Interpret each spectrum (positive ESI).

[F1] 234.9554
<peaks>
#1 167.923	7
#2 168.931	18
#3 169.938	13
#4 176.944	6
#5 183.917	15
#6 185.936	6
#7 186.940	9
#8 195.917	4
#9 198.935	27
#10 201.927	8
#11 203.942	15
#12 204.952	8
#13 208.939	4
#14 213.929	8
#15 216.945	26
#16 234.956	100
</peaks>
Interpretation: Likely inorganic or metal-containing ion. Estimated probability 0.80. Observed at 0.0 min.

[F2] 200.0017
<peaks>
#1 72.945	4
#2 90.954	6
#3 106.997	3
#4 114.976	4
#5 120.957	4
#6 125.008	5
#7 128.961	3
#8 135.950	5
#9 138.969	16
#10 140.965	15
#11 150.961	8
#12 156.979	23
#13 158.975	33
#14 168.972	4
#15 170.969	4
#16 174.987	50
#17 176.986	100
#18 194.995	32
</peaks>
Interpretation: Likely inorganic or metal-containing ion. Estimated probability 0.80. Observed at 0.1 min.

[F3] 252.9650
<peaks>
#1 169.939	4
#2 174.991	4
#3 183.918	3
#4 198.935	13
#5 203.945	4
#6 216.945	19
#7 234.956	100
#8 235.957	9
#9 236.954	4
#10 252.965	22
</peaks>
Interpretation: Likely inorganic or metal-containing ion. Estimated probability 0.80. Observed at 0.1 min.

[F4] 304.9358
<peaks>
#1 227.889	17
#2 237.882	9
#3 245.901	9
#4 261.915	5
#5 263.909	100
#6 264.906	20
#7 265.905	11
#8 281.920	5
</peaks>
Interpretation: Likely inorganic or metal-containing ion. Estimated probability 0.80. Observed at 0.1 min.

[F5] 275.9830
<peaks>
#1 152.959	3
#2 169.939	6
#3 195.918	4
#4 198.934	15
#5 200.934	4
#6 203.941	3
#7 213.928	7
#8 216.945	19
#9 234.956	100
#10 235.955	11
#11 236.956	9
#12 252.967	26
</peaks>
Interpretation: Likely inorganic or metal-containing ion. Estimated probability 0.80. Observed at 0.2 min.

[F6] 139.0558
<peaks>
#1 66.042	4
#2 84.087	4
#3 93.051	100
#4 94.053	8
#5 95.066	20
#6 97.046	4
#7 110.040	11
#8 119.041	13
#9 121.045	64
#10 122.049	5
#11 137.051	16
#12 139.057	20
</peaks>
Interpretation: Mass differences fit H2O to 121.045, CO2 to 95.066, CH2O2 to 93.051. Formula: undetermined. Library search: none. Observed at 0.3 min.

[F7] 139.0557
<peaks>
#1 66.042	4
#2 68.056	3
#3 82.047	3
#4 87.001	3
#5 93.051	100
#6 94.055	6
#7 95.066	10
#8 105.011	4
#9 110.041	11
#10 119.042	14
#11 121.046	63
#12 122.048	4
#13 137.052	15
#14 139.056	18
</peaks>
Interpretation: Mass differences fit H2O to 121.046, CH2O2 to 93.051. Formula: undetermined. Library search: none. Observed at 0.3 min.

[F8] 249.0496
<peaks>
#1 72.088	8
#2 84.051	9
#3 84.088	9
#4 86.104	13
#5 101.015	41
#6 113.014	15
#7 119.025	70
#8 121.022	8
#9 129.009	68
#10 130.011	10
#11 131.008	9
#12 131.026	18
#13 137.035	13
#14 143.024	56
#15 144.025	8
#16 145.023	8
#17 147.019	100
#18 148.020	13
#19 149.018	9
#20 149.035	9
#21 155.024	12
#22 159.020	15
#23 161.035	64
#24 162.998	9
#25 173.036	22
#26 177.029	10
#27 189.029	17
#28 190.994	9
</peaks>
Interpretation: Likely calcium adduct ion: CaC11H14N2Cl+. Estimated probability 0.58. Observed at 0.4 min.

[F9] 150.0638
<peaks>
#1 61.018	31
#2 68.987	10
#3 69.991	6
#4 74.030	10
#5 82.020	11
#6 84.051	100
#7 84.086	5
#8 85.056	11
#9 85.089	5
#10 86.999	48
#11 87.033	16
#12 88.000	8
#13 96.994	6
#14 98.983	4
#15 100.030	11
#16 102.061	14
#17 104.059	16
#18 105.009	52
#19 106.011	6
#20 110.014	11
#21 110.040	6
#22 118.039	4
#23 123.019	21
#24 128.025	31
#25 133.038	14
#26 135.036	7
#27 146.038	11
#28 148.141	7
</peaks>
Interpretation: Mass differences fit NH3 to 133.038, CH2O2 to 104.059, CH4S to 102.061. Formula: undetermined. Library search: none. Observed at 0.4 min.

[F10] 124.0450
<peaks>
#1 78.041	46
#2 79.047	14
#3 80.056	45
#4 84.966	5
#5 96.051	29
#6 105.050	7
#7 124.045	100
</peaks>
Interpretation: Mass differences fit CO to 96.051, CO2 to 80.056. Formula: undetermined. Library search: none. Observed at 0.4 min.

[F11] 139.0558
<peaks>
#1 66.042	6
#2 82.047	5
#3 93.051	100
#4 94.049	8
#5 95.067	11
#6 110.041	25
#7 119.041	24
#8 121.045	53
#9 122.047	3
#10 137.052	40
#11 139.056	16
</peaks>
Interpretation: Mass differences fit H2O to 121.045, CO2 to 95.067, CH2O2 to 93.051. Formula: undetermined. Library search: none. Observed at 0.4 min.

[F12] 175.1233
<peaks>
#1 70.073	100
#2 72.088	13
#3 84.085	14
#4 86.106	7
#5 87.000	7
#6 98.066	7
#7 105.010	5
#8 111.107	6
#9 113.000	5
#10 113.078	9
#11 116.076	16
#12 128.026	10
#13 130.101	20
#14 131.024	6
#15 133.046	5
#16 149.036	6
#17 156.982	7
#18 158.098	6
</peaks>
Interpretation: Mass differences fit CH3NO to 130.101. Low-mass fragments fit 158.098 C11H12N+. Formula: undetermined. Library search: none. Observed at 0.4 min.

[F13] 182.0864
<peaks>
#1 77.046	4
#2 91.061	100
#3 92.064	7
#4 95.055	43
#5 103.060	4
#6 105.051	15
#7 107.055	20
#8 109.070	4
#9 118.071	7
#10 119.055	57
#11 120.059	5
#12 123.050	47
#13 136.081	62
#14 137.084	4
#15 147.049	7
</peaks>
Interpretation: Mass differences fit CH2O2 to 136.081, C2H5NO2 to 107.055. Formula: undetermined. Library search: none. Observed at 0.4 min.

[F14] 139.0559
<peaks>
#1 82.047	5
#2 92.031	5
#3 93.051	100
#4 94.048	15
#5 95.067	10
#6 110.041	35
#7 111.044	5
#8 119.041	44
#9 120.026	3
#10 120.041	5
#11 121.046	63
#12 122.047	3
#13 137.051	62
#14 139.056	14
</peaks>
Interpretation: Mass differences fit H2O to 121.046, CO2 to 95.067, CH2O2 to 93.051. Formula: undetermined. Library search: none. Observed at 0.5 min.

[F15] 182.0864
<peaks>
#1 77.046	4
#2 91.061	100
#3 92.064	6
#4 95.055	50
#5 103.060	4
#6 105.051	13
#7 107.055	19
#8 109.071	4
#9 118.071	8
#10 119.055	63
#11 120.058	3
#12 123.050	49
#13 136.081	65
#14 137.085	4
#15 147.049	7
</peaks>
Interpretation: Mass differences fit CH2O2 to 136.081, C2H5NO2 to 107.055. Formula: undetermined. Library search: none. Observed at 0.5 min.

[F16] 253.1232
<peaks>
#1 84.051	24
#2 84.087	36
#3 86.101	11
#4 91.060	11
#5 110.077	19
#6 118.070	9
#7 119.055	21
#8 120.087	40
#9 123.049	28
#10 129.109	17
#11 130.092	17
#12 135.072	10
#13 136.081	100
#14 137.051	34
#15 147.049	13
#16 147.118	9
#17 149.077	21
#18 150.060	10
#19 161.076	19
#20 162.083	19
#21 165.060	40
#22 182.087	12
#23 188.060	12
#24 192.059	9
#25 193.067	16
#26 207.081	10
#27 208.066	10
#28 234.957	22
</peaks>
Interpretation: Mass differences fit C2H7N to 208.066. Low-mass fragments fit 147.118 C11H15+. Formula: undetermined. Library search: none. Observed at 0.7 min.

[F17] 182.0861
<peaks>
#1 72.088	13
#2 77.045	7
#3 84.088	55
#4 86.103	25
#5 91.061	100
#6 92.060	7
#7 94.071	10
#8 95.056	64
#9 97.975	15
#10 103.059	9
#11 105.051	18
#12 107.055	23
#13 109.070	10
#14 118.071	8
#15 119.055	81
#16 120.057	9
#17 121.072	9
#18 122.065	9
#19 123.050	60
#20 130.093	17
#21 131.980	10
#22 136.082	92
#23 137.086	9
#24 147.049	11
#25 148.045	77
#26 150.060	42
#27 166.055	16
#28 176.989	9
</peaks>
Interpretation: Mass differences fit CH4O to 150.060, H2O + NH3 to 147.049. Formula: undetermined. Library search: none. Observed at 0.7 min.

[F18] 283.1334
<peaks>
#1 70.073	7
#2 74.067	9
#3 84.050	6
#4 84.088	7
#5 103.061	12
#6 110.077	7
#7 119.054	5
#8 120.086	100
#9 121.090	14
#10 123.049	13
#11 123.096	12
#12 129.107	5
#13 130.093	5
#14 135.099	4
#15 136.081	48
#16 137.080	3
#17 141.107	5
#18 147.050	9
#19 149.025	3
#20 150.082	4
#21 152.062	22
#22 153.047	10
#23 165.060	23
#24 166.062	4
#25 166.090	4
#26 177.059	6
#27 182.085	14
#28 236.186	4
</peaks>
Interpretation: Tentative composition C13H19N2O5+. Observed at 0.8 min.

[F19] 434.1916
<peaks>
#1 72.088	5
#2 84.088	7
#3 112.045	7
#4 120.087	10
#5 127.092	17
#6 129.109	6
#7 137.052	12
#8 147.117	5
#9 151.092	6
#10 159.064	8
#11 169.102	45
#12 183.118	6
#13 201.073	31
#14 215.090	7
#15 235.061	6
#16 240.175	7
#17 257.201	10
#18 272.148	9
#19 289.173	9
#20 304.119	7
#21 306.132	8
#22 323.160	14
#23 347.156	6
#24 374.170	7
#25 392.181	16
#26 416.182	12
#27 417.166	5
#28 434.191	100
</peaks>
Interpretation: Ion C17H32N5O4S2+, likely [M+H]+ of C17H31N5O4S2; structure open. A better scan would help confirm this. Estimated probability 0.80. Observed at 0.9 min.
Fragment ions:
  147.117 = C11H15+
  169.102 = C13H13+
  183.118 = C14H15+
  201.073 = C13H13S+
  215.090 = C14H15S+
  289.173 = C12H25N4O2S+
  304.119 = C12H22N3O2S2+
  306.132 = C12H24N3O2S2+
  323.160 = C12H27N4O2S2+
  347.156 = C17H23N4O2S+ (loss of H9NO2S)
  374.170 = C15H28N5O2S2+ (loss of C2H4O2)
  392.181 = C15H30N5O3S2+ (loss of C2H2O)
  416.182 = C17H30N5O3S2+ (loss of H2O)
  417.166 = C17H29N4O4S2+ (loss of NH3)
  434.191 = C17H32N5O4S2+ (precursor)

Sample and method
Source: Mus musculus
Acquired on: impact
Preparation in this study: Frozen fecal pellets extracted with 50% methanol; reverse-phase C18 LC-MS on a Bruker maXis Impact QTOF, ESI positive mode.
Health: healthy
Extract: 50% methanol
Infection phase: post
Time: day 24 post-infection
Material: feces
Method: LC-MS C18 positive ESI, maXis Impact
Treatment: uninfected control
Latitude and longitude as deposited: 32.84 N, 117.26 W
